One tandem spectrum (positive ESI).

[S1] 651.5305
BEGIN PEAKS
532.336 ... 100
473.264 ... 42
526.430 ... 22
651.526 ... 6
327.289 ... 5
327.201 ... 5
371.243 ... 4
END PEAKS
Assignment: Tentative composition C38H71N2O6+. This ion alone may not settle the call. Much of the strong signal is not assigned to this ion. Retention time: 1.9 min.

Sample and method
Species: Homo sapiens
Material: plasma
Project: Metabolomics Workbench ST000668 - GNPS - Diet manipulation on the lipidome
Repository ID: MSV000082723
